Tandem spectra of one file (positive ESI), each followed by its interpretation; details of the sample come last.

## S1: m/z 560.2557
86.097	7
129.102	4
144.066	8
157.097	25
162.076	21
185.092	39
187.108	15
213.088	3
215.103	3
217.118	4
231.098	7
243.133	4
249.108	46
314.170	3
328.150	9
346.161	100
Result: Ion formula probably C23H38N5O11+. Eluted at 1.5 min.

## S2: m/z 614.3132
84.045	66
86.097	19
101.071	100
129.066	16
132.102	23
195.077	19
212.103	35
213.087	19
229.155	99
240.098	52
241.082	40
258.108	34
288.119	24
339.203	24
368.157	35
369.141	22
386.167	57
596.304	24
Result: Mass differences fit H2O to 596.304. C26H44N7O10+; most likely C26H43N7O10 as [M+H]+. No structure assigned. Likely class: Polypeptides. A better scan would help confirm this. Eluted at 1.5 min.

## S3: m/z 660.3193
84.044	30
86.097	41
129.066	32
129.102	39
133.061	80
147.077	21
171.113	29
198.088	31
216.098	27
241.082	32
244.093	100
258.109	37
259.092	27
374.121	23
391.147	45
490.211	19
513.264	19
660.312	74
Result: Low-mass fragments fit 171.113 C8H15N2O2+, 147.077 C5H11N2O3+, 129.102 C6H13N2O+, 129.066 C5H9N2O2+, 86.097 C5H12N+, 84.044 C4H6NO+. Possible markers: 86.097 (leucine or isoleucine immonium), 84.044 (glutamate or glutamine fragment). Eluted at 1.6 min.

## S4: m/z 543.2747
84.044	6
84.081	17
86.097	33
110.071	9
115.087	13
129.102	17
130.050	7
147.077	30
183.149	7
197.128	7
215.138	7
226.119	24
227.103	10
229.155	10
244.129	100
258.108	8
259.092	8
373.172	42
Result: C23H39N6O9+; most likely C23H38N6O9 as [M+H]+. No structure assigned. Eluted at 1.6 min.

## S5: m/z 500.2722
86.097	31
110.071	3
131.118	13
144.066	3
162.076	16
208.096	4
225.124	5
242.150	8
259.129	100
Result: Low-mass fragments fit 162.076 C6H12NO4+, 131.118 C6H15N2O+, 86.097 C5H12N+. Possible markers: 86.097 (leucine or isoleucine immonium). Candidate ion formulas, none certain: C22H38N5O8+ 0.08. Eluted at 1.6 min.

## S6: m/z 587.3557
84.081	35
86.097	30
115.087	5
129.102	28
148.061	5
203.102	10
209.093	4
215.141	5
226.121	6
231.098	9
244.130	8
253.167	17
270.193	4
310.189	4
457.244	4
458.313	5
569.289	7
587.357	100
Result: Mass differences fit C5H7NO3 to 458.313. Low-mass fragments fit 129.102 C6H13N2O+, 115.087 C5H11N2O+, 86.097 C5H12N+, 84.081 C5H10N+. Possible markers: 86.097 (leucine or isoleucine immonium), 84.081 (lysine or pipecolate immonium). Eluted at 1.7 min.

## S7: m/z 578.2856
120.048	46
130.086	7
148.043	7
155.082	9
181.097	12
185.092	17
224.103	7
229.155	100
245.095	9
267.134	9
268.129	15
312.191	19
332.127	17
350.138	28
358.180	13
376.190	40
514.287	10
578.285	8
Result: C24H44N5O9S+; most likely C24H43N5O9S as [M+H]+. No structure assigned. Eluted at 1.7 min.

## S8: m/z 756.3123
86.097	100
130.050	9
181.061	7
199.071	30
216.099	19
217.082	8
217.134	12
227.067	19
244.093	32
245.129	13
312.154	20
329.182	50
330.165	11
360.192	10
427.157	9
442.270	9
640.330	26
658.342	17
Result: Low-mass fragments fit 130.050 C5H8NO3+, 86.097 C5H12N+. Possible markers: 86.097 (leucine or isoleucine immonium). Eluted at 2.0 min.

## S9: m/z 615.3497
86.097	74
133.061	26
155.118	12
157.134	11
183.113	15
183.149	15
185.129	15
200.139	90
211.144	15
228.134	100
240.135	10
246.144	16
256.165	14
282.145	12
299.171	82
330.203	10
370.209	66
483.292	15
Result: Low-mass fragments fit 157.134 C8H17N2O+, 155.118 C8H15N2O+, 86.097 C5H12N+. Possible markers: 86.097 (leucine or isoleucine immonium). Candidate ion formulas, none certain: C31H47N6O7+ 0.08. Eluted at 2.0 min.

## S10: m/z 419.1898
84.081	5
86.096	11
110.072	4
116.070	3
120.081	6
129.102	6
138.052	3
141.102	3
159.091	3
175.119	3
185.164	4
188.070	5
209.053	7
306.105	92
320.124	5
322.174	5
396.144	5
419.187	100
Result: Low-mass fragments fit 129.102 C6H13N2O+, 120.081 C8H10N+, 86.096 C5H12N+, 84.081 C5H10N+. Eluted at 2.1 min.

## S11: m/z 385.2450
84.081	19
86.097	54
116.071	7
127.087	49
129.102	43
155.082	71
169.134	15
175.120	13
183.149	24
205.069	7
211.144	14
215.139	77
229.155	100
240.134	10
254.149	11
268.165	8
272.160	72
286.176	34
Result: Low-mass fragments fit 169.134 C9H17N2O+, 155.082 C7H11N2O2+, 129.102 C6H13N2O+, 127.087 C6H11N2O+, 116.071 C5H10NO2+, 86.097 C5H12N+, 84.081 C5H10N+. Possible markers: 86.097 (leucine or isoleucine immonium), 84.081 (lysine or pipecolate immonium). Candidate ion formulas, none certain: C18H33N4O5+ 0.48. Eluted at 2.1 min.

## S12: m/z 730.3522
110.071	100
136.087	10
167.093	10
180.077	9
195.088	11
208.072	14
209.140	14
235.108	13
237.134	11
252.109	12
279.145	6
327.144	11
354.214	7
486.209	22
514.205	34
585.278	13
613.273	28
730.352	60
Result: Low-mass fragments fit 167.093 C7H11N4O+, 136.087 C7H10N3+, 110.071 C5H8N3+. Possible markers: 110.071 (histidine immonium). Eluted at 2.1 min.

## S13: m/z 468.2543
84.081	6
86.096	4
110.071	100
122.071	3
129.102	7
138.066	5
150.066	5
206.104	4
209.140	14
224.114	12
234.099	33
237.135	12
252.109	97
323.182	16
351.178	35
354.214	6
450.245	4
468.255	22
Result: Low-mass fragments fit 138.066 C6H8N3O+, 129.102 C6H13N2O+, 110.071 C5H8N3+, 84.081 C5H10N+. Possible markers: 110.071 (histidine immonium). Eluted at 2.1 min.

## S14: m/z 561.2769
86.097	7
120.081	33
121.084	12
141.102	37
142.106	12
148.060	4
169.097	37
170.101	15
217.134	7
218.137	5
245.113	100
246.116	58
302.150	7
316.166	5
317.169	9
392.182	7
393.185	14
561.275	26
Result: Low-mass fragments fit 169.097 C8H13N2O2+, 141.102 C7H13N2O+, 120.081 C8H10N+, 86.097 C5H12N+. Possible markers: 120.081 (phenylalanine immonium). Eluted at 2.1 min.

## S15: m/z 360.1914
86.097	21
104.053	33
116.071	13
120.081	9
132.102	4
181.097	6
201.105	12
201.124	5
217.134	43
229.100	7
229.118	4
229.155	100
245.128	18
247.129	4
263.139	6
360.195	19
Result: Tentatively Pro-Phe-Pro, O=C(NC(Cc1ccccc1)C(=O)N1CCCC1C(=O)O)C1CCCN1 or a related isomer (C19H25N3O4, [M+H]+). A better scan would help confirm this. Eluted at 2.2 min.
Chance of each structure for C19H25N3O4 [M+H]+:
- 0.36 Pro-Phe-Pro, O=C(NC(Cc1ccccc1)C(=O)N1CCCC1C(=O)O)C1CCCN1
- 0.64 something else

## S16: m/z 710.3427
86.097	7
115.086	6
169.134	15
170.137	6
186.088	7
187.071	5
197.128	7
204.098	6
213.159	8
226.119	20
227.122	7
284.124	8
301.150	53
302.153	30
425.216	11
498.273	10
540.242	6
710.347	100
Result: Low-mass fragments fit 169.134 C9H17N2O+, 115.086 C5H11N2O+, 86.097 C5H12N+. Candidate ion formulas, none certain: C39H49N3NaO8+ 0.08. Eluted at 2.2 min.

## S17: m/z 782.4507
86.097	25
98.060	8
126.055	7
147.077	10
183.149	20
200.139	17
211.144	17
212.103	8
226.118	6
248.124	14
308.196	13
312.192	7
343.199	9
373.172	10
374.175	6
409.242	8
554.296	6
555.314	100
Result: Low-mass fragments fit 147.077 C5H11N2O3+, 126.055 C6H8NO2+, 98.060 C5H8NO+, 86.097 C5H12N+. Possible markers: 86.097 (leucine or isoleucine immonium). Eluted at 2.2 min.

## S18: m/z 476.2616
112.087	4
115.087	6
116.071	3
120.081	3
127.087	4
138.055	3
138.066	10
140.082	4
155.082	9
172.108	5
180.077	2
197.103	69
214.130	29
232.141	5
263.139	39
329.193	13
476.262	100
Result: Low-mass fragments fit 172.108 C7H14N3O2+, 155.082 C7H11N2O2+, 140.082 C6H10N3O+, 138.066 C6H8N3O+, 127.087 C6H11N2O+, 115.087 C5H11N2O+, 112.087 C5H10N3+. Eluted at 2.3 min.

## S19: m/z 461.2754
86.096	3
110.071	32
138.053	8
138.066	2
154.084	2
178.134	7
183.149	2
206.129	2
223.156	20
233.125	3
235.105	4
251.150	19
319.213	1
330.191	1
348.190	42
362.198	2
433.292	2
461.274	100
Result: Low-mass fragments fit 138.066 C6H8N3O+, 110.071 C5H8N3+, 86.096 C5H12N+. Possible markers: 110.071 (histidine immonium). Eluted at 2.4 min.

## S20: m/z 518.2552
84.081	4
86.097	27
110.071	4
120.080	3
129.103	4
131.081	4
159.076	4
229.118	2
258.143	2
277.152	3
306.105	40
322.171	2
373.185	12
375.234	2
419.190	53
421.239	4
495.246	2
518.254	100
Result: Low-mass fragments fit 129.103 C6H13N2O+, 120.080 C8H10N+, 110.071 C5H8N3+, 86.097 C5H12N+, 84.081 C5H10N+. Possible markers: 86.097 (leucine or isoleucine immonium). Eluted at 2.4 min.

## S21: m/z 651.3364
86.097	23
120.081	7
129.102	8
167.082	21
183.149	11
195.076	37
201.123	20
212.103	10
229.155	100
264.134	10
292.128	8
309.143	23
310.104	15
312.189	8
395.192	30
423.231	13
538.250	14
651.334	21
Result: Ion formula probably C30H47N6O10+. This ion alone may not settle the call. Eluted at 2.4 min.

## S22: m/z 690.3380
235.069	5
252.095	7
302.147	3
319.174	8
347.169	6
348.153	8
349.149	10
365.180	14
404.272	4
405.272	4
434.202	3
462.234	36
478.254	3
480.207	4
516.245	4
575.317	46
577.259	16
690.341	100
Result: Candidate ion formulas, none certain: C38H48N3O9+ 0.10. Eluted at 2.4 min.

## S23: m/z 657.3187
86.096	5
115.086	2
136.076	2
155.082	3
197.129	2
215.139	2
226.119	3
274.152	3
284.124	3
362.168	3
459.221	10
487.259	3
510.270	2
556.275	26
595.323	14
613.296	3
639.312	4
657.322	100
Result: C30H46N6NaO9+; most likely C30H46N6O9 as [M+Na]+. No structure assigned. Eluted at 2.5 min.
Chance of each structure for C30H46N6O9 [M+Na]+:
- 0.07 CCC(C)C(NC(=O)C1CCCN1C(=O)C1CCC(=O)N1)C(=O)N1CCCC1C(=O)N1CCCC1C(=O)NC(C(=O)O)C(C)O (in silico)
- 0.05 CC(C)CC(NC(=O)C1CCCN1C(=O)C1CCC(=O)N1)C(=O)N1CCCC1C(=O)N1CCCC1C(=O)NC(C(=O)O)C(C)O (in silico)
- 0.88 something else

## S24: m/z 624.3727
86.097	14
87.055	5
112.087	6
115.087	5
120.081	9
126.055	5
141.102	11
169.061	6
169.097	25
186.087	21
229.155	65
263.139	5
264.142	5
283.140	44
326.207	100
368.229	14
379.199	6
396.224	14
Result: Low-mass fragments fit 169.097 C8H13N2O2+, 169.061 C7H9N2O3+, 141.102 C7H13N2O+, 126.055 C6H8NO2+, 120.081 C8H10N+, 112.087 C5H10N3+, 87.055 C3H7N2O+, 86.097 C5H12N+. Eluted at 2.5 min.

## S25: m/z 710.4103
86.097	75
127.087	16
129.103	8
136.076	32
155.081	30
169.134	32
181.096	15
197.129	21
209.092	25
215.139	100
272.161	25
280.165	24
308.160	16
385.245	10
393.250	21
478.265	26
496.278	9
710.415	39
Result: Tentatively CC(C)CC(NC(=O)C(NC(=O)C1CCCN1C(=O)C(N)CCC(=O)O)C(C)C)C(=O)NCC(=O)N1CCCC1C(=O)NC(C(=O)O)C(C)C or a related isomer (C33H55N7O10, [M+H]+). Eluted at 2.5 min.
Chance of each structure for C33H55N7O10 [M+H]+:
- 0.59 CC(C)CC(NC(=O)C(NC(=O)C1CCCN1C(=O)C(N)CCC(=O)O)C(C)C)C(=O)NCC(=O)N1CCCC1C(=O)NC(C(=O)O)C(C)C
- 0.41 something else

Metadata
Organism: Bacillus subtilis
MS platform: Q-Exactive
Study design: LC-MS/MS data from Bacillus subtilis cultures used as test data for an MZmine and GNPS tutorial. The design compares a wild type with a surfactin (srf) knockout and a post-interaction sample.
Run details: genotype: wild type
Study: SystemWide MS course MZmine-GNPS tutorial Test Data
